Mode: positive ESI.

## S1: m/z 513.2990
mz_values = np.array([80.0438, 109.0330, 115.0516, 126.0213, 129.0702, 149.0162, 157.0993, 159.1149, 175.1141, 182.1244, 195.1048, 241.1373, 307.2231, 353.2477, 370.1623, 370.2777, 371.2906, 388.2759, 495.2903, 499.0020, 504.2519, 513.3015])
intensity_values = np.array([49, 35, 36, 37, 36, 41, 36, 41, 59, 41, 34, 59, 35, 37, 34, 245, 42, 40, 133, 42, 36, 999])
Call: Best ion formula, uncertain: C27H46O7P+. Another ion of the same compound would help confirm this. It comes off at 269 s.

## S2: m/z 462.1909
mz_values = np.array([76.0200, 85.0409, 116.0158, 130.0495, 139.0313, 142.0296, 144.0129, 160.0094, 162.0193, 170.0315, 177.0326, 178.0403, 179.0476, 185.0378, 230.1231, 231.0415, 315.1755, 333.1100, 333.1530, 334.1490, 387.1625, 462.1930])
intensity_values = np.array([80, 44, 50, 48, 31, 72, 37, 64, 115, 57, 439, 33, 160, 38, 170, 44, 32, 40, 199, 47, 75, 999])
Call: C19H32N3O8S+; most likely C19H31N3O8S as [M+H]+. No structure assigned. Class: Carboxylic acids and derivatives. This scan alone may not settle the call. Confidence 0.82. It comes off at 271 s.
Peaks: m/z 85.0409 C3H5N2O+; m/z 116.0158 C4H6NOS+; m/z 130.0495 C5H8NO3+; m/z 160.0094 CH6NO8+; m/z 170.0315 C6H6N2O4+•; m/z 179.0476 C5H11N2O3S+; m/z 230.1231 C11H20NO2S+; m/z 231.0415 C11H7N2O4+; m/z 387.1625 C16H25N3O8+•; m/z 462.1930 C19H32N3O8S+ precursor

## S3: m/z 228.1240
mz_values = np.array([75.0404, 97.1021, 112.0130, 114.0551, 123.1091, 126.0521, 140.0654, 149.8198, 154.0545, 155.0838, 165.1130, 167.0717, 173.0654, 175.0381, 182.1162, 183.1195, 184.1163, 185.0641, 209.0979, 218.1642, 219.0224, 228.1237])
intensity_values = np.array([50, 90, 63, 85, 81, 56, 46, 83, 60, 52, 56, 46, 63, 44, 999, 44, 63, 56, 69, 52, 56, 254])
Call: The ion is C11H18NO4+. It comes off at 270 s.

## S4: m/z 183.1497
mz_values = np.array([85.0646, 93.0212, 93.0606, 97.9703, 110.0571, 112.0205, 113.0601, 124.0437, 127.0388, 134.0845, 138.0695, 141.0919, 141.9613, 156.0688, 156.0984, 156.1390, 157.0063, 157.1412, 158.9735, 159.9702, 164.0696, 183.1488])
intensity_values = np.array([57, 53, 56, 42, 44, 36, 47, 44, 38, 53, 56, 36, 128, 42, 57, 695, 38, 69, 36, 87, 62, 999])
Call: Best ion formula, uncertain: C10H19N2O+. Confidence 0.62. It comes off at 277 s.
Peaks: m/z 85.0646 C5H9O+ (loss of C5H10N2); m/z 156.1390 C9H18NO+ (loss of HCN); m/z 183.1488 C10H19N2O+ precursor

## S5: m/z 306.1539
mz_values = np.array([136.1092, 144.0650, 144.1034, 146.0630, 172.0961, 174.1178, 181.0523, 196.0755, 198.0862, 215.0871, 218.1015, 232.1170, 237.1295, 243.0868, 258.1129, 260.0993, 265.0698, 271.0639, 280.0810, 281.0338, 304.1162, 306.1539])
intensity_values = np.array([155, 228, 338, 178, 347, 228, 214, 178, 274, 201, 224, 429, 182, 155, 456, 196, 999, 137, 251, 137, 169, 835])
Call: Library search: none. No formula scored well. Low-mass fragments fit 144.1034 C7H14NO2+. It comes off at 265 s.

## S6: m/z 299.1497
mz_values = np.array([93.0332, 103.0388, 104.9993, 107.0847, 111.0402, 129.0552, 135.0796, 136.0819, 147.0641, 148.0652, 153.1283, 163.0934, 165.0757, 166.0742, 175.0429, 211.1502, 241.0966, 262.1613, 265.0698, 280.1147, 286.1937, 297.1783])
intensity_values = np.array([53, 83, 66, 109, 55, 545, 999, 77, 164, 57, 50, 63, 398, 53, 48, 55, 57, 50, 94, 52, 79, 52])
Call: Best ion formula, uncertain: C15H23O6+. Confidence 0.60. It comes off at 259 s.
Peaks: m/z 93.0332 C6H5O+; m/z 103.0388 C4H7O3+; m/z 107.0847 C8H11+; m/z 129.0552 C6H9O3+; m/z 135.0796 C9H11O+; m/z 153.1283 C10H17O+; m/z 165.0757 C6H13O5+

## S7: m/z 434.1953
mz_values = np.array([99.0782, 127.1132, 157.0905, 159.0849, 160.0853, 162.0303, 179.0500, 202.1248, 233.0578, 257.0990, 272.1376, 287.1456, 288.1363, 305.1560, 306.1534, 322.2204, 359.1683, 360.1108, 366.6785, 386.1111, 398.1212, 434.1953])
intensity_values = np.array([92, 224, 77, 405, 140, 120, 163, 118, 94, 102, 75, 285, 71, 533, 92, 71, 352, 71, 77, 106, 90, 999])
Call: C18H32N3O7S+; most likely C18H31N3O7S as [M+H]+. No structure assigned. This scan alone may not settle the call. Confidence 0.85. It comes off at 269 s.
Peaks: m/z 127.1132 C8H15O+; m/z 159.0849 C8H15OS+; m/z 162.0303 C7H4N3O2+; m/z 202.1248 C10H20NOS+; m/z 257.0990 C16H17OS+; m/z 272.1376 C12H20N2O5+•; m/z 287.1456 C16H21N3S+•; m/z 305.1560 C16H23N3OS+•; m/z 359.1683 C15H25N3O7+•; m/z 360.1108 C15H22NO7S+ (loss of C3H10N2); m/z 434.1953 C18H32N3O7S+ precursor
Ranked candidates for C18H31N3O7S [M+H]+: CCCCCC(=O)CCSCC(NC(=O)CCC(N)C(=O)O)C(=O)NCC(=O)O (in silico): 0.15; other: 0.85

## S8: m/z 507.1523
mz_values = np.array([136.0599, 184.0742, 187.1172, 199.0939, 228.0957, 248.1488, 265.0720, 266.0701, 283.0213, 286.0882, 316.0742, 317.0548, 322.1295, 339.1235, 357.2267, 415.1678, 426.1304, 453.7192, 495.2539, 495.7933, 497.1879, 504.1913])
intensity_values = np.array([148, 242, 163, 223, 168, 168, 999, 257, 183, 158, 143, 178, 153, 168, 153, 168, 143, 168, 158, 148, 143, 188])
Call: Likely lumichrome, Cc1cc2nc3[nH]c(=O)[nH]c(=O)c3nc2cc1C (C12H10N4O2, [2M+Na]+). Another ion of the same compound would help confirm this. Confidence 0.79. It comes off at 266 s.
Peaks: m/z 184.0742 C10H11NNaO+; m/z 286.0882 C19H12NO2+

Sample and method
Organism: Mus musculus
MS platform: maXis
Treatment: saline, no Streptococcus
Material: liver
Data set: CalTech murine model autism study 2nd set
